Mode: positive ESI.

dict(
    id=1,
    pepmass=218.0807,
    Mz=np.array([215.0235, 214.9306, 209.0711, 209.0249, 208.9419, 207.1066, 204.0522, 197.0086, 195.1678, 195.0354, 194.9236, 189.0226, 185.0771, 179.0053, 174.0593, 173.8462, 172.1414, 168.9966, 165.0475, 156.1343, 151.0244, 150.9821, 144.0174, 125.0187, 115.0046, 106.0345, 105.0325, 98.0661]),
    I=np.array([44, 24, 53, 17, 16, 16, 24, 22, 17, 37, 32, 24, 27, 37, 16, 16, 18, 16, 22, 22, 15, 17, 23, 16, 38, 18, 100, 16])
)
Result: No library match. No formula scored well. RT = 0.7 min

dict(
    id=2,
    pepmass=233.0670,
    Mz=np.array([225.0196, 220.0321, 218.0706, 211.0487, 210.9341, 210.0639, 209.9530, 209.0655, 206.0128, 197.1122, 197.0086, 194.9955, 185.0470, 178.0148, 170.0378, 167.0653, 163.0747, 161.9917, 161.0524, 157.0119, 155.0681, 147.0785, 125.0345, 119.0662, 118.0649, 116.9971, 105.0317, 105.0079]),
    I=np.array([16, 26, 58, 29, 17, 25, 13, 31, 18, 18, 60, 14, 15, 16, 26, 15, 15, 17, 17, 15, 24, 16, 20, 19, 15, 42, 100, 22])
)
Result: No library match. No formula scored well. By mass alone: 125.0345 C5H5N2O2+, 118.0649 C8H8N+. RT = 1.8 min

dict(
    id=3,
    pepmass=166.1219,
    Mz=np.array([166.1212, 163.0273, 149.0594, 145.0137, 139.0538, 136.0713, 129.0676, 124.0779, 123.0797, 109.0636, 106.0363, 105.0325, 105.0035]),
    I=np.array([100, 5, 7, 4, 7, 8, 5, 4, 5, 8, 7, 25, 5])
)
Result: Ion formula probably C10H16NO+. A better scan would help confirm this. RT = 2.4 min

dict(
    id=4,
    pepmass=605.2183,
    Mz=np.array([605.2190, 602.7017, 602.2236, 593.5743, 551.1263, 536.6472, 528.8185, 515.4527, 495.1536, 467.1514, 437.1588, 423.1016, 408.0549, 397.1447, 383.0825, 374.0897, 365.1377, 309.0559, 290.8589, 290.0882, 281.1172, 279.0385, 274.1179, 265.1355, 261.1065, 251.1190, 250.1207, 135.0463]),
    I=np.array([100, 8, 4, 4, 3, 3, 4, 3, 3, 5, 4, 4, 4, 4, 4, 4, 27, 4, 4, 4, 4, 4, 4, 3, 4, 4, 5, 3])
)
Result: Ion formula probably C28H38NaO13+. A better scan would help confirm this. RT = 2.6 min

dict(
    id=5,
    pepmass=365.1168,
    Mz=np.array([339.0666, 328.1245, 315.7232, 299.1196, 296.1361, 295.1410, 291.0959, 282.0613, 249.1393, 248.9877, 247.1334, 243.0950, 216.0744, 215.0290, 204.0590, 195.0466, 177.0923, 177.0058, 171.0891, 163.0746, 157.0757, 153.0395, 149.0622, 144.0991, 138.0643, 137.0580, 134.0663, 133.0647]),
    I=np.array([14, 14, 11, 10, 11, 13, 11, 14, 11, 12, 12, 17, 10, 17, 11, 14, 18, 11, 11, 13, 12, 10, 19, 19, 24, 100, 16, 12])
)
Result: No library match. No formula scored well. By mass alone: 157.0757 C10H9N2+. RT = 2.8 min

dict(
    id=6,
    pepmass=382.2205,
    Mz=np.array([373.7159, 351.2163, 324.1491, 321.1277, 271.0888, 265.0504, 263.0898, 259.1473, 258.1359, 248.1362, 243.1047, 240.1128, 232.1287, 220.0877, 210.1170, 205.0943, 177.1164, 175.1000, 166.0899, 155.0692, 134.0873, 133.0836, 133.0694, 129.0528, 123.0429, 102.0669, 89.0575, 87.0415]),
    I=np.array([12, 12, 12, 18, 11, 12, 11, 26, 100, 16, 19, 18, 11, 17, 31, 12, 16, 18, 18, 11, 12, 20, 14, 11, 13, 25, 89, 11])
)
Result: Ion formula probably C20H32NO6+. A better scan would help confirm this. RT = 3.0 min

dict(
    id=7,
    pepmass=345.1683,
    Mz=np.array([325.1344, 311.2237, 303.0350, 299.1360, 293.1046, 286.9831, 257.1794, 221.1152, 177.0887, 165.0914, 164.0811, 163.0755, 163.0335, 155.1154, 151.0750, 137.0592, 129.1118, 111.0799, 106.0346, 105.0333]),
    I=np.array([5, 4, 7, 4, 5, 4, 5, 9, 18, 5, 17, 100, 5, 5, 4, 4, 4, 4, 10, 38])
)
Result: Ion C20H25O5+, likely [M+H]+ of C20H24O5; structure open. (p = 0.85). RT = 3.5 min.
Peak assignments: 105.0333 C7H5O+ | 111.0799 C7H11O+ | 137.0592 C8H9O2+ | 151.0750 C9H11O2+ (C11H14O3 lost) | 163.0755 C10H11O2+ (C10H14O3 lost) | 165.0914 C10H13O2+ (C10H12O3 lost)
Candidates for C20H24O5 [M+H]+, with the chance of each: 1-[1-(phenoxymethoxy)propan-2-yloxy]propan-2-yl benzoate, CC(COCOc1ccccc1)OCC(C)OC(=O)c1ccccc1: 20% | something else: 80%

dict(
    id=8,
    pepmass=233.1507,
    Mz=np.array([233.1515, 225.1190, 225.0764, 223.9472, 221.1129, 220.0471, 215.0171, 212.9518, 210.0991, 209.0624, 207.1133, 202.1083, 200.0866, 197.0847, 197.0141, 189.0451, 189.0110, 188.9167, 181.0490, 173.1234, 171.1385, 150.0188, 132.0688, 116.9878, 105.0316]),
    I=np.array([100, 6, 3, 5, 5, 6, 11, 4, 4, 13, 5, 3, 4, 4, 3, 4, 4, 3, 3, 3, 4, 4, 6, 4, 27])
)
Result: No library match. No formula scored well. Mass differences fit CH5N to 202.1083. By mass alone: 171.1385 C10H19O2+. RT = 4.6 min

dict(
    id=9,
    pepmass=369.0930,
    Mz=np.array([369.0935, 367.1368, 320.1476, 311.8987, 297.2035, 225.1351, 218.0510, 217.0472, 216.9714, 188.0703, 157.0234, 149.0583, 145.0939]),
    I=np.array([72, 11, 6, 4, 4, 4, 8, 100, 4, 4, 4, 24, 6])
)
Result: Ion formula probably C18H18NaO7+. A better scan would help confirm this. (p = 0.80). RT = 5.0 min.
Peak assignments: 217.0472 C10H10NaO4+ (C8H8O3 lost) | 369.0935 C18H18NaO7+ (precursor)

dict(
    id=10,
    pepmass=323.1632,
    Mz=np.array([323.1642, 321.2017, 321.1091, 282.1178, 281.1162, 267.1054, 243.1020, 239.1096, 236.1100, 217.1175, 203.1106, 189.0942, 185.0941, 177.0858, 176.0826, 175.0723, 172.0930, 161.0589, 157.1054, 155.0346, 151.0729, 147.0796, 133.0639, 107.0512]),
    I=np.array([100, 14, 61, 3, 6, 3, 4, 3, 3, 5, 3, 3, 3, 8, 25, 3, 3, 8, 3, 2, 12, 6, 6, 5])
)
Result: Composition C21H23O3+; not identified further. A better scan would help confirm this. RT = 5.2 min

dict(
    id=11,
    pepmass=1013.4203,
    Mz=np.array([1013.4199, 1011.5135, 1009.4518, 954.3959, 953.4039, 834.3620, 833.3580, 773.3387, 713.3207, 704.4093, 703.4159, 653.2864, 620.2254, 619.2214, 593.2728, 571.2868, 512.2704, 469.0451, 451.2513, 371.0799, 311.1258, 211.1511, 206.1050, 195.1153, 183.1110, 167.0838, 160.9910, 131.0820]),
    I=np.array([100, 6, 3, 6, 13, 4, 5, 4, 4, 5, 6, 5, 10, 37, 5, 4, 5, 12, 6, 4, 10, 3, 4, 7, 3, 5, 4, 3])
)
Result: Ion formula probably C46H70NaO23+. A better scan would help confirm this. (p = 0.80). RT = 5.3 min.
Peak assignments: 593.2728 C32H42NaO9+ | 653.2864 C25H49O19+ | 833.3580 C40H58NaO17+ (C6H12O6 lost) | 953.4039 C46H65O21+ (H5NaO2 lost) | 1013.4199 C46H70NaO23+ (precursor)

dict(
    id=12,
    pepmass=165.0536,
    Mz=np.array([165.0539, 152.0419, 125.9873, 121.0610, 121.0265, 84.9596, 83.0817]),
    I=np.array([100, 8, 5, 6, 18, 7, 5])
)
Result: Composition C9H9O3+; not identified further. A better scan would help confirm this. RT = 5.5 min

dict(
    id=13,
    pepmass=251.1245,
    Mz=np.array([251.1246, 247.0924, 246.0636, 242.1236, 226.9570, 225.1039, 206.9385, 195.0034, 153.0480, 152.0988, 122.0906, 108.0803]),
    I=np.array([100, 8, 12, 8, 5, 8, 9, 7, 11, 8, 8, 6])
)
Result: Ion formula probably C12H20NaO4+. A better scan would help confirm this. RT = 5.5 min

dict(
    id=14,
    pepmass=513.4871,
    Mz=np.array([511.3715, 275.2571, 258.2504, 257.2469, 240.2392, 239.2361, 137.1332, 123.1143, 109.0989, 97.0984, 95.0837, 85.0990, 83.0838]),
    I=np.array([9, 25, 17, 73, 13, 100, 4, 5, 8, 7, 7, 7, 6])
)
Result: Composition C32H65O4+; not identified further. A better scan would help confirm this. (p = 0.95). RT = 7.6 min.
Peak assignments: 137.1332 C10H17+ | 239.2361 C16H31O+ | 257.2469 C16H33O2+ | 275.2571 C16H35O3+

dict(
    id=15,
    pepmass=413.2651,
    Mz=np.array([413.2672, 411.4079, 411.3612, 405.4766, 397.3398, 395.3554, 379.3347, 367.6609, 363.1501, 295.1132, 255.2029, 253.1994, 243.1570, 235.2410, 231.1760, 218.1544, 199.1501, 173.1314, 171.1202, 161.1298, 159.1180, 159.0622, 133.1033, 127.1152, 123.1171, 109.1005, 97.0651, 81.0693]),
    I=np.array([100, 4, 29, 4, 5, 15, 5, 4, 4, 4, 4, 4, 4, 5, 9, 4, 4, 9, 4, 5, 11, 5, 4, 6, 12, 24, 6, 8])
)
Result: Ion formula probably C24H38NaO4+. A better scan would help confirm this. RT = 8.3 min

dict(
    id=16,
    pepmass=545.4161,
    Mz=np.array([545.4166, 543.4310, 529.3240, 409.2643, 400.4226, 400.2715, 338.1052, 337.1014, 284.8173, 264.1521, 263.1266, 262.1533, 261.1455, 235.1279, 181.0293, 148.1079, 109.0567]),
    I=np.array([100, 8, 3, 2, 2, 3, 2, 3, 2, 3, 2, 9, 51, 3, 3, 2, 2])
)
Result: Ion formula probably C34H57O5+. A better scan would help confirm this. RT = 8.9 min

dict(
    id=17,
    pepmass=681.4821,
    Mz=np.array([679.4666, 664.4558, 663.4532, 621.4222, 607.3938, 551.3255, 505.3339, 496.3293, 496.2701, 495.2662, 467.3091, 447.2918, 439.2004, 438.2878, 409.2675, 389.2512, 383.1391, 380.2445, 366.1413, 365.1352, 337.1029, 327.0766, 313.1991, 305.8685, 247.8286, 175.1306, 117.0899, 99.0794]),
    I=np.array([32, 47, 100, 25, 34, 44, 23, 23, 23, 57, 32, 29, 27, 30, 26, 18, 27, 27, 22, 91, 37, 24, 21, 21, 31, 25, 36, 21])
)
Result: Ion formula probably C42H67NO4P+. What was isolated is the M+1 isotope of that ion. RT = 10.3 min

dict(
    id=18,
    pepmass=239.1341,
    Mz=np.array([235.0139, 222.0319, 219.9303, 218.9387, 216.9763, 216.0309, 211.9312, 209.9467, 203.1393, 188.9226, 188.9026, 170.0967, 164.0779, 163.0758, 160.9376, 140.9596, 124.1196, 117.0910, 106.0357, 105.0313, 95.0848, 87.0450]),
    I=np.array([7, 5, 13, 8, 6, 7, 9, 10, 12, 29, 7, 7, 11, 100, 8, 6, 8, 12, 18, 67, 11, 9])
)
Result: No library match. No formula scored well. By mass alone: 95.0848 C7H11+. RT = 12.1 min

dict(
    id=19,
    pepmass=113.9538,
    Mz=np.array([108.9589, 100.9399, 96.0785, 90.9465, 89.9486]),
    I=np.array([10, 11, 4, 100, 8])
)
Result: Likely inorganic or metal-containing ion. A better scan would help confirm this. (p = 0.59). RT = 12.7 min

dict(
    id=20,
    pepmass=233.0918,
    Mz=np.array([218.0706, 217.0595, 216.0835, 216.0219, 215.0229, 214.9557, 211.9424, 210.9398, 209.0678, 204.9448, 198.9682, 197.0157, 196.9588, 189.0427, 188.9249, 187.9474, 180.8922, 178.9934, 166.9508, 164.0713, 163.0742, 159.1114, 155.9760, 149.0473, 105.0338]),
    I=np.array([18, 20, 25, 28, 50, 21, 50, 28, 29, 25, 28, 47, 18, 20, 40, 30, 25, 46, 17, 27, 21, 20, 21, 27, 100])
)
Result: Ion formula probably C12H13N2O3+. RT = 12.8 min

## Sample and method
Source: Homo sapiens
Mass spectrometer: maXis
Study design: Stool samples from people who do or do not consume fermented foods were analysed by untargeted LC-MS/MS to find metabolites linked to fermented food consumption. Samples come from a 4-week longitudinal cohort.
Material: feces
Data set: Danone fermentation study
Repository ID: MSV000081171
